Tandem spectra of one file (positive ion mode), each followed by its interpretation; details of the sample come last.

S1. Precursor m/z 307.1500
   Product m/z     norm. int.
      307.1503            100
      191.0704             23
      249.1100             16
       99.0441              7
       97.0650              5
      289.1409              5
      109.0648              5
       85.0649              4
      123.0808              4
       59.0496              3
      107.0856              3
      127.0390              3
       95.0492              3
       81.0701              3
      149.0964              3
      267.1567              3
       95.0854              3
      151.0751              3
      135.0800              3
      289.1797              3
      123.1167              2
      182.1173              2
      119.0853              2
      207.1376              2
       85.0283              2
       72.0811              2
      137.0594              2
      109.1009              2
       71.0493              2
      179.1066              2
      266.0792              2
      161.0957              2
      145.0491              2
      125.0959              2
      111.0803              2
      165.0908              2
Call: Likely formula C15H24O5 ([M+Na]+, ion C15H24NaO5+). Estimated probability 0.93. RT 141 s.
Annotated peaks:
  59.0496 C3H7O+
  71.0493 C4H7O+
  81.0701 C6H9+
  85.0283 C4H5O2+
  85.0649 C5H9O+
  95.0492 C6H7O+
  95.0854 C7H11+
  97.0650 C6H9O+
  99.0441 C5H7O2+
  107.0856 C8H11+
  109.0648 C7H9O+
  109.1009 C8H13+
  111.0803 C7H11O+
  119.0853 C9H11+
  123.1167 C9H15+
  127.0390 C6H7O3+
  135.0800 C9H11O+
  137.0594 C8H9O2+
  145.0491 C6H9O4+
  149.0964 C10H13O+
  151.0751 C9H11O2+
  161.0957 C11H13O+
  165.0908 C10H13O2+
  179.1066 C11H15O2+
  207.1376 C13H19O2+
  249.1100 C12H18NaO4+ (loss of C3H6O)
  289.1409 C15H22NaO4+ (loss of H2O)
  307.1503 precursor

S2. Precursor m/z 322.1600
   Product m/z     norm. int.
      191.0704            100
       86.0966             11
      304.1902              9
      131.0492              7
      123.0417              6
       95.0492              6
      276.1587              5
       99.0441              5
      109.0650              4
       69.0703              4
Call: Fragments with one fitting formula: 95.0492 C6H7O+, 86.0966 C5H12N+. Formula: undetermined. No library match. RT 158 s.

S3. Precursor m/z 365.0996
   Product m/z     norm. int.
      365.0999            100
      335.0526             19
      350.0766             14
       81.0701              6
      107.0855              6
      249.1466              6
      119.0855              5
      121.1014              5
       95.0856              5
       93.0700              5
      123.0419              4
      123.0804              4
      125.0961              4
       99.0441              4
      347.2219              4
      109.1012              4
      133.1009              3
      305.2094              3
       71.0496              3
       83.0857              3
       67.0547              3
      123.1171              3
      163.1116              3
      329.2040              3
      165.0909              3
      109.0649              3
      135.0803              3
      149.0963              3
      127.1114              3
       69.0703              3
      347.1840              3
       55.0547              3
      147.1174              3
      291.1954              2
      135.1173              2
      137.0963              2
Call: Ion formula probably C19H18NaO6+. Estimated probability 0.83. RT 264 s.
Annotated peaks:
  55.0547 C4H7+
  67.0547 C5H7+
  69.0703 C5H9+
  71.0496 C4H7O+
  81.0701 C6H9+
  83.0857 C6H11+
  93.0700 C7H9+
  95.0856 C7H11+
  99.0441 C5H7O2+
  107.0855 C8H11+
  109.0649 C7H9O+
  109.1012 C8H13+
  119.0855 C9H11+
  123.0419 C5H8NaO2+
  135.0803 C9H11O+
  137.0963 C9H13O+
  147.1174 C11H15+
  149.0963 C10H13O+
  163.1116 C11H15O+
  165.0909 C10H13O2+
  335.0526 C17H12NaO6+ (loss of C2H6)
  350.0766 C18H15NaO6+•
  365.0999 precursor

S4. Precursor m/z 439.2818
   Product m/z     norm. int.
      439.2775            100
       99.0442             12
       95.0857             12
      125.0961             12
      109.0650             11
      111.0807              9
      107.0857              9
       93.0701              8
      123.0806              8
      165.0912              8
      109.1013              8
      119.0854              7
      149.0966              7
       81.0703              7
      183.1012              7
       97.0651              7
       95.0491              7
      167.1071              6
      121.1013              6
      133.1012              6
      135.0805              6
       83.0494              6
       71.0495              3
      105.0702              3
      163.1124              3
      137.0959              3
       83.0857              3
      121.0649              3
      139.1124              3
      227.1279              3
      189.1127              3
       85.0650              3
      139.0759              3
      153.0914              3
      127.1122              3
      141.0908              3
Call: Candidate ion formulas, none certain: C21H44O7P+ 0.73; C26H40NaO4+ 0.10. The first would be C21H43O7P as [M+H]+. Assuming C21H44O7P+: fragments: 227.1279 C12H19O4+, 189.1127 C9H17O4+, 183.1012 C10H15O3+, 167.1071 C10H15O2+, 165.0912 C10H13O2+, 163.1124 C11H15O+, 153.0914 C9H13O2+, 149.0966 C10H13O+, 141.0908 C8H13O2+, 139.1124 C9H15O+, 139.0759 C8H11O2+, 137.0959 C9H13O+, 135.0805 C9H11O+, 127.1122 C8H15O+, 121.0649 C8H9O+, 119.0854 C9H11+, 111.0807 C7H11O+, 109.1013 C8H13+, 109.0650 C7H9O+, 107.0857 C8H11+, 105.0702 C8H9+, 99.0442 C5H7O2+, 97.0651 C6H9O+, 95.0857 C7H11+, 95.0491 C6H7O+, 93.0701 C7H9+, 85.0650 C5H9O+, 83.0857 C6H11+, 83.0494 C5H7O+, 81.0703 C6H9+, 71.0495 C4H7O+. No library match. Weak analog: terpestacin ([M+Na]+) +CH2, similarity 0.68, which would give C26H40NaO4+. RT 235 s.

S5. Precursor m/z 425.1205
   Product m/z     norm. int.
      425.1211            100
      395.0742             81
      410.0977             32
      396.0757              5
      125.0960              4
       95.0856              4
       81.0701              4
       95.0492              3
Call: [M+Na]+ of C21H22O8; a weak lead is Nobiletin, COc1ccc(-c2cc(=O)c3c(OC)c(OC)c(OC)c(OC)c3o2)cc1OC or something close to it. Likely class: Flavonoids. Estimated probability 0.52. RT 261 s.
Annotated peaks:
  81.0701 C6H9+
  95.0492 C6H7O+
  95.0856 C7H11+
  395.0742 C19H16NaO8+ (loss of C2H6)
  410.0977 C20H19NaO8+•
  425.1211 precursor
Chance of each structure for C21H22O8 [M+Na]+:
  12% Nobiletin, COc1ccc(-c2cc(=O)c3c(OC)c(OC)c(OC)c(OC)c3o2)cc1OC
  6% Hexamethylquercetagetin, COc1ccc(-c2oc3cc(OC)c(OC)c(OC)c3c(=O)c2OC)cc1OC
  3% COc1ccc(OC)c(-c2cc(=O)c3c(OC)c(OC)c(OC)c(OC)c3o2)c1
  79% none of these

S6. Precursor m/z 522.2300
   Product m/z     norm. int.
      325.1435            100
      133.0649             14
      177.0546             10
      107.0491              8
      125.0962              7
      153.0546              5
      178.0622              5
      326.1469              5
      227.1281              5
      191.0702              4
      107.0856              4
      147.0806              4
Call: Likely formula C26H32O10 ([M+NH4]+, ion C26H36NO10+). Estimated probability 0.88. RT 221 s.
Annotated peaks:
  107.0491 C7H7O+
  107.0856 C8H11+
  133.0649 C9H9O+
  147.0806 C10H11O+
  153.0546 C8H9O3+
  177.0546 C10H9O3+
  191.0702 C11H11O3+
  227.1281 C12H19O4+
  325.1435 C20H21O4+
Chance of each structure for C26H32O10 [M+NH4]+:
  15% Myricatomentoside I, COc1c2ccc(c1OC1OC(CO)C(O)C(O)C1O)CCCCC(=O)CCc1ccc(O)c(c1)O2
  6% COc1cc2ccc1Oc1cc(ccc1O)CCC(OC1OC(CO)C(O)C(O)C1O)CC(=O)CC2
  79% none of these

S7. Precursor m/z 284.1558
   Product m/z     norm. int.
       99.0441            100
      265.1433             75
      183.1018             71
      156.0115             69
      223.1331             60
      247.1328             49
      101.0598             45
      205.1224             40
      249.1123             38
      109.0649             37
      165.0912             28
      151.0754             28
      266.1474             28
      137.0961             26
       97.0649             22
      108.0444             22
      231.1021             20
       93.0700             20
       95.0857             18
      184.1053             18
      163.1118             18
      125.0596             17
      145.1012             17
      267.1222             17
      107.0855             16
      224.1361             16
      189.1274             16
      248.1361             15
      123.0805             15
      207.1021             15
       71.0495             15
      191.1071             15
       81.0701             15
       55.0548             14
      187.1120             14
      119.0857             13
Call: Fragments with one fitting formula: 81.0701 C6H9+, 71.0495 C4H7O+, 55.0548 C4H7+. Formula: undetermined. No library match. RT 184 s.

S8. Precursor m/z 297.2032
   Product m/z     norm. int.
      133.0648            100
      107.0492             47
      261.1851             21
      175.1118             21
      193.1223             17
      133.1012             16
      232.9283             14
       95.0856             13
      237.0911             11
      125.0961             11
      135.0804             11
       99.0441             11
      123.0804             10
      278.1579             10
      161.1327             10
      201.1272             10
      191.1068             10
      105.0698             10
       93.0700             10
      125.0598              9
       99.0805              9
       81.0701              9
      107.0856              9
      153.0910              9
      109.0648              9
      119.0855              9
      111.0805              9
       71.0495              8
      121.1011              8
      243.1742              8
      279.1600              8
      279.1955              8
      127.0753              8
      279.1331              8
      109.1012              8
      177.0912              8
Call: Ion formula probably C17H29O4+. Estimated probability 0.75. RT 174 s.
Annotated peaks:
  71.0495 C4H7O+
  81.0701 C6H9+
  93.0700 C7H9+
  95.0856 C7H11+
  99.0441 C5H7O2+
  99.0805 C6H11O+
  105.0698 C8H9+
  107.0492 C7H7O+
  107.0856 C8H11+
  109.0648 C7H9O+
  109.1012 C8H13+
  111.0805 C7H11O+
  119.0855 C9H11+
  125.0598 C7H9O2+
  127.0753 C7H11O2+
  133.0648 C9H9O+
  135.0804 C9H11O+
  153.0910 C9H13O2+
  161.1327 C12H17+
  193.1223 C12H17O2+
  201.1272 C14H17O+ (loss of C3H12O3)
  243.1742 C17H23O+ (loss of 3 H2O)
  261.1851 C17H25O2+ (loss of 2 H2O)
  279.1955 C17H27O3+ (loss of H2O)

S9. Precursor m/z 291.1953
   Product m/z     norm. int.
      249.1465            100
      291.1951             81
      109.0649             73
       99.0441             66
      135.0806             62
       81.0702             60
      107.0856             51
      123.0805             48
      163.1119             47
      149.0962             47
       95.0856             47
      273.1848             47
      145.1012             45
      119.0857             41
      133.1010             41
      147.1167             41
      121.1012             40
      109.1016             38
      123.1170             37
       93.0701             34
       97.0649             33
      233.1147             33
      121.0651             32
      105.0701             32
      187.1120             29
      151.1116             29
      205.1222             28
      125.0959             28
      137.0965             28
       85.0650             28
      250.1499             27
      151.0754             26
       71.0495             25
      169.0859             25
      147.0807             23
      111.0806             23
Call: Ion formula C18H27O3+; adduct and structure open. Estimated probability 1.00. RT 187 s.
Annotated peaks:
  71.0495 C4H7O+
  81.0702 C6H9+
  85.0650 C5H9O+
  93.0701 C7H9+
  95.0856 C7H11+
  97.0649 C6H9O+
  99.0441 C5H7O2+
  105.0701 C8H9+
  107.0856 C8H11+
  109.0649 C7H9O+
  109.1016 C8H13+
  111.0806 C7H11O+
  119.0857 C9H11+
  121.0651 C8H9O+
  123.1170 C9H15+
  135.0806 C9H11O+
  137.0965 C9H13O+
  145.1012 C11H13+
  147.0807 C10H11O+
  147.1167 C11H15+
  149.0962 C10H13O+
  151.0754 C9H11O2+
  151.1116 C10H15O+
  163.1119 C11H15O+
  169.0859 C9H13O3+
  187.1120 C13H15O+
  205.1222 C13H17O2+ (loss of C5H10O)
  273.1848 C18H25O2+ (loss of H2O)
  291.1951 precursor

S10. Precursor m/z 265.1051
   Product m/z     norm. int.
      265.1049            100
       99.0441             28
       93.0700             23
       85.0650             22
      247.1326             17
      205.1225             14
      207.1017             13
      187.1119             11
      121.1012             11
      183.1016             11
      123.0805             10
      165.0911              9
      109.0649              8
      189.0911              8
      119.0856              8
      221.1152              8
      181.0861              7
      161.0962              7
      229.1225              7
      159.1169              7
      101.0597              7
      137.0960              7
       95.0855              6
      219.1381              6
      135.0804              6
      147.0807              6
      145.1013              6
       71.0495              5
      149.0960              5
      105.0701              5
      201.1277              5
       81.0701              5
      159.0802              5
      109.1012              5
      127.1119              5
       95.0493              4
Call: Likely formula C12H18O5 ([M+Na]+, ion C12H18NaO5+). Estimated probability 0.79. RT 147 s.
Annotated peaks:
  71.0495 C4H7O+
  81.0701 C6H9+
  85.0650 C5H9O+
  93.0700 C7H9+
  95.0493 C6H7O+
  95.0855 C7H11+
  99.0441 C5H7O2+
  101.0597 C5H9O2+
  105.0701 C8H9+
  109.0649 C7H9O+
  109.1012 C8H13+
  119.0856 C9H11+
  127.1119 C8H15O+
  135.0804 C9H11O+
  137.0960 C9H13O+
  145.1013 C11H13+
  147.0807 C10H11O+
  149.0960 C10H13O+
  159.0802 C11H11O+
  161.0962 C11H13O+
  165.0911 C10H13O2+
  181.0861 C10H13O3+ (loss of C2H5NaO2)
  183.1016 C10H15O3+ (loss of C2H3NaO2)
  189.0911 C12H13O2+ (loss of H5NaO3)
  207.1017 C12H15O3+ (loss of H3NaO2)
  221.1152 C11H18NaO3+ (loss of CO2)
  265.1049 precursor

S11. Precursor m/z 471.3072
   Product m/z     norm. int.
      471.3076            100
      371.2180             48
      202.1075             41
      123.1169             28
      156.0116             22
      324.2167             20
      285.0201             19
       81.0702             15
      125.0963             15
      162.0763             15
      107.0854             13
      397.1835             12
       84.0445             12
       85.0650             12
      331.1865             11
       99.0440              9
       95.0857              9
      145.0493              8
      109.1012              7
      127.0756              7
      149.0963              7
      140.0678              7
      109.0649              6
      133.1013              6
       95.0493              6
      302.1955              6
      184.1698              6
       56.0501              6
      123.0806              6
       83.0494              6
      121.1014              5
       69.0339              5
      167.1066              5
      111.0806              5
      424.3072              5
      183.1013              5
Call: Ion formula probably C24H43N2O7+. This scan alone may not settle the call. Estimated probability 0.75. RT 224 s.
Annotated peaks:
  56.0501 C3H6N+
  69.0339 C4H5O+
  81.0702 C6H9+
  83.0494 C5H7O+
  84.0445 C4H6NO+
  85.0650 C5H9O+
  95.0493 C6H7O+
  95.0857 C7H11+
  99.0440 C5H7O2+
  107.0854 C8H11+
  109.0649 C7H9O+
  109.1012 C8H13+
  111.0806 C7H11O+
  123.1169 C9H15+
  127.0756 C7H11O2+
  145.0493 C6H9O4+
  149.0963 C10H13O+
  162.0763 C6H12NO4+
  167.1066 C10H15O2+
  183.1013 C10H15O3+
  184.1698 C11H22NO+
  202.1075 C9H16NO4+
  302.1955 C15H28NO5+
  324.2167 C18H30NO4+
  331.1865 C15H27N2O6+
  371.2180 C18H31N2O6+
  471.3076 precursor

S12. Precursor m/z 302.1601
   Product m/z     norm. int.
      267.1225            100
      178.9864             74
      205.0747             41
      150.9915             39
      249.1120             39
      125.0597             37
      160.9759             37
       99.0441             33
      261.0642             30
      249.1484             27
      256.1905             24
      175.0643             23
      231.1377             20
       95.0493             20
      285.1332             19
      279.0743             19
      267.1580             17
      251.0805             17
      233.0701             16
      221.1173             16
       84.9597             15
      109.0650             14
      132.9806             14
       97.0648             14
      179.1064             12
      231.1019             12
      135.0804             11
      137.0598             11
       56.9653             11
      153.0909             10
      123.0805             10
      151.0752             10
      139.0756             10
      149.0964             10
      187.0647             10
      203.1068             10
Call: Ion formula probably C14H24NO6+. RT 137 s.

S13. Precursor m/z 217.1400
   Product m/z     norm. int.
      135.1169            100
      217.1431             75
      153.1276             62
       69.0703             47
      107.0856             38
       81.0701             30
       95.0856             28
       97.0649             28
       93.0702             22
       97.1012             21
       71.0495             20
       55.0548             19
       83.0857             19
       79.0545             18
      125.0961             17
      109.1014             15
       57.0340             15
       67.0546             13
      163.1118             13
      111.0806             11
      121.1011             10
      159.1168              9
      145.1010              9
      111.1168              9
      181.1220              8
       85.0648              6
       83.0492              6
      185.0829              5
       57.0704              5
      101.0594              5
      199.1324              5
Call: Formula: undetermined. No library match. RT 215 s.

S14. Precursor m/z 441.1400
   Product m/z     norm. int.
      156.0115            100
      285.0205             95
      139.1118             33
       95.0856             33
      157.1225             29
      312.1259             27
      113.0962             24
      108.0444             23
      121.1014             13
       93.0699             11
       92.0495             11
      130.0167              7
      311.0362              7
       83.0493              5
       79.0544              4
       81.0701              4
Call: Fragments with one fitting formula: 157.1225 C9H17O2+, 113.0962 C7H13O+, 95.0856 C7H11+, 93.0699 C7H9+, 92.0495 C6H6N+. Formula: undetermined. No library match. RT 256 s.

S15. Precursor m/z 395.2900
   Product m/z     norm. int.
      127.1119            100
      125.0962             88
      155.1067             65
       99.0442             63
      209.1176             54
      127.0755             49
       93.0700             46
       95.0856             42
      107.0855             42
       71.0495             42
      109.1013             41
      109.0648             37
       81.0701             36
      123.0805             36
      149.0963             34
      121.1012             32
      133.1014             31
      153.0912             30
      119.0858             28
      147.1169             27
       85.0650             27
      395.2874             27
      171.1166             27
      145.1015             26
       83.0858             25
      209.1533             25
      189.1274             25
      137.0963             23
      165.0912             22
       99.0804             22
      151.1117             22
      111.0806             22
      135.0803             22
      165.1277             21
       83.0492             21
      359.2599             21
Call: Ion formula probably C22H39N2O4+. This scan alone may not settle the call. Estimated probability 0.69. RT 225 s.
Annotated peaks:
  71.0495 C4H7O+
  81.0701 C6H9+
  83.0492 C5H7O+
  83.0858 C6H11+
  85.0650 C5H9O+
  93.0700 C7H9+
  95.0856 C7H11+
  99.0442 C5H7O2+
  99.0804 C6H11O+
  107.0855 C8H11+
  109.0648 C7H9O+
  109.1013 C8H13+
  111.0806 C7H11O+
  119.0858 C9H11+
  127.0755 C7H11O2+
  127.1119 C8H15O+
  135.0803 C9H11O+
  137.0963 C9H13O+
  145.1015 C11H13+
  147.1169 C11H15+
  149.0963 C10H13O+
  151.1117 C10H15O+
  153.0912 C9H13O2+
  155.1067 C9H15O2+
  165.0912 C10H13O2+
  165.1277 C11H17O+
  171.1166 C13H15+
  189.1274 C13H17O+
  209.1176 C12H17O3+
  209.1533 C13H21O2+
  395.2874 precursor

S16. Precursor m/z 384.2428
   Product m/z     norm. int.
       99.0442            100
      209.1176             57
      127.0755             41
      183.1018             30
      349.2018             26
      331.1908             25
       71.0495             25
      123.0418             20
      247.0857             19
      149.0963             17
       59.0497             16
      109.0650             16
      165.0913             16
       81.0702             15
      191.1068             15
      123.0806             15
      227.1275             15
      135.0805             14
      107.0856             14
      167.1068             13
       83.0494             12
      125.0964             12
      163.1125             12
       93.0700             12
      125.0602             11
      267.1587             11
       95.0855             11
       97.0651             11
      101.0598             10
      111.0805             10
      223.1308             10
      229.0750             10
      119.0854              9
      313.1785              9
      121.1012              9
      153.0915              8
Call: Fragments with one fitting formula: 163.1125 C11H15O+, 149.0963 C10H13O+, 127.0755 C7H11O2+, 125.0602 C7H9O2+, 119.0854 C9H11+, 111.0805 C7H11O+, 109.0650 C7H9O+, 107.0856 C8H11+, 101.0598 C5H9O2+, 99.0442 C5H7O2+, 97.0651 C6H9O+, 95.0855 C7H11+, 93.0700 C7H9+, 83.0494 C5H7O+, 81.0702 C6H9+, 71.0495 C4H7O+, 59.0497 C3H7O+. Formula: undetermined. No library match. RT 207 s.

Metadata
Organism or sample type: Homo sapiens
Instrument: Q Exactive
This injection: extract: ethanol-water (9:1); clinical group: healthy; method: C18 positive ESI, Q Exactive; material: arm skin
Dataset: Amerindians UrbanizationGradient
Tags: feces, urine, skin, urban
MassIVE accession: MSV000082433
